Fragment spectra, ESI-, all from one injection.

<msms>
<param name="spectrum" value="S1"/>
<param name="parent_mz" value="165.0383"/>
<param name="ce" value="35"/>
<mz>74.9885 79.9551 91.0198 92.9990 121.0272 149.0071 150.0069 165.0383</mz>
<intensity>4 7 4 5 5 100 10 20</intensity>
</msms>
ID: Formula candidates: C9H9OS- 0.46. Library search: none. RT = 10.0 min

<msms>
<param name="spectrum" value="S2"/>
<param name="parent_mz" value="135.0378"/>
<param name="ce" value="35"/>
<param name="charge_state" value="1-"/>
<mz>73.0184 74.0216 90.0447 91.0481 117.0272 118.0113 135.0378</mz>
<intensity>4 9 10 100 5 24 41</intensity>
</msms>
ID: Losses from the precursor: NH3 to 118.0113, CO2 to 91.0481. Formula: undetermined. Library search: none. RT = 10.0 min

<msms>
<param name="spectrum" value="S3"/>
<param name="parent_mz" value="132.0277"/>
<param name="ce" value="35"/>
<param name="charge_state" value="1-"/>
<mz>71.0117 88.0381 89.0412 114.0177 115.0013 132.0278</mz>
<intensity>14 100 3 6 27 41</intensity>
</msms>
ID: Losses from the precursor: NH3 to 115.0013, CO2 to 88.0381. Formula: undetermined. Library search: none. RT = 10.1 min

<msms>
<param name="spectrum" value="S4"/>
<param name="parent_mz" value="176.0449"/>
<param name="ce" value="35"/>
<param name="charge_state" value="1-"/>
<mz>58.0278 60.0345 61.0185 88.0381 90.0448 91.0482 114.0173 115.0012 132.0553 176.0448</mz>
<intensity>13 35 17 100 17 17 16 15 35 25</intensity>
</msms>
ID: Losses from the precursor: CO2 to 132.0553, C3H2O3 to 90.0448. Formula: undetermined. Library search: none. RT = 10.1 min

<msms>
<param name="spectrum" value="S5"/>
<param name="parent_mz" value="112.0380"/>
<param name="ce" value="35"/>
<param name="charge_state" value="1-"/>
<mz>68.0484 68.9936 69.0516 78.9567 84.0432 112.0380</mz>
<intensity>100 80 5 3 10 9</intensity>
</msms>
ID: Losses from the precursor: CO to 84.0432, CO2 to 68.0484. Formula: undetermined. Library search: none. RT = 10.1 min

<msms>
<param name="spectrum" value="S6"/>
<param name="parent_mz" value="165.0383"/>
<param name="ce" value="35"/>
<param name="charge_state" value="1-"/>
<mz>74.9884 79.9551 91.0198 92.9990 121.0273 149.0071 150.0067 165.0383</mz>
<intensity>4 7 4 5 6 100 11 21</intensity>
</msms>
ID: Formula candidates: C9H9OS- 0.42. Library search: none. RT = 10.2 min

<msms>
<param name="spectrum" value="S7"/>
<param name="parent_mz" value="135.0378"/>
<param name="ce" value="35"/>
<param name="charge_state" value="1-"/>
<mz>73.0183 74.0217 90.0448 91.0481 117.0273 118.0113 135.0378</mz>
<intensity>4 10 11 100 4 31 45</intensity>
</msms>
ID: Losses from the precursor: NH3 to 118.0113, CO2 to 91.0481. Formula: undetermined. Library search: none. RT = 10.2 min

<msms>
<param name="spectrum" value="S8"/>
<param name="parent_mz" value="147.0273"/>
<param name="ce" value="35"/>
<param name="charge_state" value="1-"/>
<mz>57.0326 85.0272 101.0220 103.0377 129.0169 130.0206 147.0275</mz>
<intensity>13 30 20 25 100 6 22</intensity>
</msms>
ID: Losses from the precursor: H2O to 129.0169, CO2 to 103.0377, CH2O2 to 101.0220. Formula: undetermined. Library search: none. RT = 10.3 min

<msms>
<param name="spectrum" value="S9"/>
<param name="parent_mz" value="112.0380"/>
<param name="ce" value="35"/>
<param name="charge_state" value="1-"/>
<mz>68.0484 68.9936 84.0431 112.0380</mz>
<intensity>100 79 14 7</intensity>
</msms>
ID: Losses from the precursor: CO to 84.0431, CO2 to 68.0484. Formula: undetermined. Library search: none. RT = 10.3 min

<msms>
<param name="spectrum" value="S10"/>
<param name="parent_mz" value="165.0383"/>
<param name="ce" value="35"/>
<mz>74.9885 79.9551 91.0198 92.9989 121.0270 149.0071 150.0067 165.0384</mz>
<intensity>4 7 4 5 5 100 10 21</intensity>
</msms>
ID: Formula candidates: C9H9OS- 0.46. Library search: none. RT = 10.3 min

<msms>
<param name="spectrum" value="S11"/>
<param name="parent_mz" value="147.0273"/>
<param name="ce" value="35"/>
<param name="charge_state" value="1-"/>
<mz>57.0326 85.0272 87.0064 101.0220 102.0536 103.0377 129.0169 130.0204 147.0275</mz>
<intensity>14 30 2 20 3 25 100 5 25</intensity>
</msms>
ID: Losses from the precursor: H2O to 129.0169, CO2 to 103.0377, CH2O2 to 101.0220. Formula: undetermined. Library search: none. RT = 10.4 min

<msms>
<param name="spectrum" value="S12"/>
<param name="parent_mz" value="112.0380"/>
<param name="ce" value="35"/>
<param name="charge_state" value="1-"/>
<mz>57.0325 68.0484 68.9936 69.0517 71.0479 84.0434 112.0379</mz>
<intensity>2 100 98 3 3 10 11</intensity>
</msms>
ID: Losses from the precursor: CO to 84.0434, CO2 to 68.0484. Formula: undetermined. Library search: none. RT = 10.4 min

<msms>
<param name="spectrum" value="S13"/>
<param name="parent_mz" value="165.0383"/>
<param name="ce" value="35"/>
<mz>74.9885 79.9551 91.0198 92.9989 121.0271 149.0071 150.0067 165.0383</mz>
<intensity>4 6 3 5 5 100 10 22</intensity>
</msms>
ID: Formula candidates: C9H9OS- 0.28. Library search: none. RT = 10.5 min

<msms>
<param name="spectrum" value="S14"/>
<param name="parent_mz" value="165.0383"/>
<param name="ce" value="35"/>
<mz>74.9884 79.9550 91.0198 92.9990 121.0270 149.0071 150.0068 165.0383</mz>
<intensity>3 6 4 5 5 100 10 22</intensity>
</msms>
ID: Formula candidates: C9H9OS- 0.54. The first would be C9H10OS as [M-H]-. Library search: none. RT = 10.6 min

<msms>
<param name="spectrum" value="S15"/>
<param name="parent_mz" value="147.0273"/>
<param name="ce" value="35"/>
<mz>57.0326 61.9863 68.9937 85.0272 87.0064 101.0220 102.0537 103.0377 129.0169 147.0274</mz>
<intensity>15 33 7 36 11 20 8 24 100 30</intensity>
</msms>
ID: Losses from the precursor: H2O to 129.0169, CO2 to 103.0377, CH2O2 to 101.0220, C2H4O2 to 87.0064. Formula: undetermined. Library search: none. RT = 10.8 min

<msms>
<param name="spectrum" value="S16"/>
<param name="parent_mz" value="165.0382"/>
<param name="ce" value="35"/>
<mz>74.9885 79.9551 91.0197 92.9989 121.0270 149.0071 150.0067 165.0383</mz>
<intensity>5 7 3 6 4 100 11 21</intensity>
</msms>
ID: Formula candidates: C9H9OS- 0.48. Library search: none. RT = 10.8 min

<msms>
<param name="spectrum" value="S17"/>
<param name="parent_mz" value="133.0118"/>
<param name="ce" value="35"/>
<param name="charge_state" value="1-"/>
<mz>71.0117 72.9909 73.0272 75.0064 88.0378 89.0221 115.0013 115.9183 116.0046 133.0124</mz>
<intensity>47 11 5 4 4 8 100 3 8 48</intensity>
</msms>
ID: Losses from the precursor: H2O to 115.0013, C2H4O2 to 72.9909. Formula: undetermined. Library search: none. RT = 10.8 min

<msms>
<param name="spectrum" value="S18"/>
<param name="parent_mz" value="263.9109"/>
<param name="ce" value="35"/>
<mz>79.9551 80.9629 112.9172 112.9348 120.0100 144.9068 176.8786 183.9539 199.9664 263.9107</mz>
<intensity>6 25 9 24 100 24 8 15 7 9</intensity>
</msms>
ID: Reads as inorganic or metal-containing ion. RT = 10.9 min

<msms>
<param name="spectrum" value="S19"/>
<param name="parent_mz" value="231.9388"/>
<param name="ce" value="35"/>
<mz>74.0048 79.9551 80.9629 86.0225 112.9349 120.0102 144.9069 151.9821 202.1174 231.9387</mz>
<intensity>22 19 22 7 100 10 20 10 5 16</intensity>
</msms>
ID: Reads as inorganic or metal-containing ion. RT = 10.9 min

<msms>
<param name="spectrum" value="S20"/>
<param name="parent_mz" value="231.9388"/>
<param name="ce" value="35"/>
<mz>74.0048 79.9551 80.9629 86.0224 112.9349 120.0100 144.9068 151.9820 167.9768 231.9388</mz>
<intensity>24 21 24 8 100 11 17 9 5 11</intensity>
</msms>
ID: Reads as inorganic or metal-containing ion. RT = 11.1 min

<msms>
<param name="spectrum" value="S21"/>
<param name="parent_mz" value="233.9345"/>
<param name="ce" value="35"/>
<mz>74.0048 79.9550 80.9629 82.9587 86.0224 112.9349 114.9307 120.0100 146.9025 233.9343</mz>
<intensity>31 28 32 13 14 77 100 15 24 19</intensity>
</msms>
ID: Reads as inorganic or metal-containing ion. RT = 11.1 min

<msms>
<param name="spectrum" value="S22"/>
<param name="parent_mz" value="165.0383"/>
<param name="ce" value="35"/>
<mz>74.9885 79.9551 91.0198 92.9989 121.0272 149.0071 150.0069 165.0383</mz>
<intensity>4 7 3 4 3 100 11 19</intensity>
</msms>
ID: Formula candidates: C9H9OS- 0.42. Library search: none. RT = 11.1 min

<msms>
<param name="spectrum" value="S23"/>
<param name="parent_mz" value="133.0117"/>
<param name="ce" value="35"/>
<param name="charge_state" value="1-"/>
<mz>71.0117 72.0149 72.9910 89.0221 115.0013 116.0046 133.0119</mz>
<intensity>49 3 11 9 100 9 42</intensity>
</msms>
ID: Losses from the precursor: H2O to 115.0013, C2H4O2 to 72.9910. Formula: undetermined. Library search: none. RT = 11.1 min

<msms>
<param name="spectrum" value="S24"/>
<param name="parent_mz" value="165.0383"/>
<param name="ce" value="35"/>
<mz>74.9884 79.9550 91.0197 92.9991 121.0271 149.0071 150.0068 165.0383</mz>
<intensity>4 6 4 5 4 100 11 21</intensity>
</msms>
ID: Formula candidates: C9H9OS- 0.46. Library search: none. RT = 11.3 min

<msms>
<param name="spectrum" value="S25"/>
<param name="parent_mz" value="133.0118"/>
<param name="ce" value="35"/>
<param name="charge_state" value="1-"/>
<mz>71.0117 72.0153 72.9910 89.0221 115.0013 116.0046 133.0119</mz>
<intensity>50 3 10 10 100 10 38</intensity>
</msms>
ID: Losses from the precursor: H2O to 115.0013, C2H4O2 to 72.9910. Formula: undetermined. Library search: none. RT = 11.3 min

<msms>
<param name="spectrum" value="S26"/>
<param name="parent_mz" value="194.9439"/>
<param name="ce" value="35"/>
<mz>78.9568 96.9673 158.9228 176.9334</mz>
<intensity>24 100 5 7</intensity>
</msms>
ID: Reads as inorganic or metal-containing ion. RT = 11.3 min

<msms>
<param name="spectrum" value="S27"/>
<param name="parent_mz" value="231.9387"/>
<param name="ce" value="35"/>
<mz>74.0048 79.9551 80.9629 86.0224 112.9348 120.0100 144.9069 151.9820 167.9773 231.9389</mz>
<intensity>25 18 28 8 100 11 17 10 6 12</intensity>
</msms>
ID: Reads as inorganic or metal-containing ion. RT = 11.4 min

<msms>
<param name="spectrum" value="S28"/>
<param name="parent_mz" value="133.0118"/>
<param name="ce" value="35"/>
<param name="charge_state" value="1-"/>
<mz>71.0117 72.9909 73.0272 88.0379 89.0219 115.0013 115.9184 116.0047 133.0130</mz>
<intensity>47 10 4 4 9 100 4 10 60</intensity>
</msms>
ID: Losses from the precursor: H2O to 115.0013, C2H4O2 to 72.9909. Formula: undetermined. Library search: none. RT = 11.4 min

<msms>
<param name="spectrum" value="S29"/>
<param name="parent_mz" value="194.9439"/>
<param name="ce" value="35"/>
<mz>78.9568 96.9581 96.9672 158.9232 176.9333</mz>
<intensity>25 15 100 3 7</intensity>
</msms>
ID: Reads as inorganic or metal-containing ion. RT = 11.5 min

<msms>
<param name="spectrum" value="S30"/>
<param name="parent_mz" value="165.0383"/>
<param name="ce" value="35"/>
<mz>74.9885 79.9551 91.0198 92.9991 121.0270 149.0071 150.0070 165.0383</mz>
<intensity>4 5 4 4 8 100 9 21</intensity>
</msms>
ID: Formula candidates: C9H9OS- 0.46. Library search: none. RT = 11.7 min

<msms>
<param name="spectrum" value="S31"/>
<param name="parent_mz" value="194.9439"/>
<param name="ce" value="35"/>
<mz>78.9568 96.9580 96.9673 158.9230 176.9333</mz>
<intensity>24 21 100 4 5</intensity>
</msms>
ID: Reads as inorganic or metal-containing ion. RT = 11.8 min

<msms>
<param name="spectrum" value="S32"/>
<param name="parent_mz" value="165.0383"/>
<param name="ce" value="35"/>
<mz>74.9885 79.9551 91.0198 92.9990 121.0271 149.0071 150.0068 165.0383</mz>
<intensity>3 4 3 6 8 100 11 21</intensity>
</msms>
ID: Formula candidates: C9H9OS- 0.42. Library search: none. RT = 11.9 min

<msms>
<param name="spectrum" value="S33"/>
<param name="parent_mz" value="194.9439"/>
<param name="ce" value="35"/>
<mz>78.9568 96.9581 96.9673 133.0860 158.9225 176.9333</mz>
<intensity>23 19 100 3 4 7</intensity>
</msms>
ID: Reads as inorganic or metal-containing ion. RT = 12.0 min

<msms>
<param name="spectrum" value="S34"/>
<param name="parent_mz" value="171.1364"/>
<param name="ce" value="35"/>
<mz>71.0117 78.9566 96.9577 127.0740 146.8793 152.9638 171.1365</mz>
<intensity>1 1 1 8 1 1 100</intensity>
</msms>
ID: Formula: undetermined. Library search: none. RT = 12.0 min

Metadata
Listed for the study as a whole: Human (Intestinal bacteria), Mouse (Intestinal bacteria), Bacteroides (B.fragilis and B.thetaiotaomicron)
Mass spectrometer: Thermo Q-Exactive HF
Run details: time: 24 h; treatment: 13C-labelled inulin tracer; material: microbial cells; method: HILIC-HRMS
Title: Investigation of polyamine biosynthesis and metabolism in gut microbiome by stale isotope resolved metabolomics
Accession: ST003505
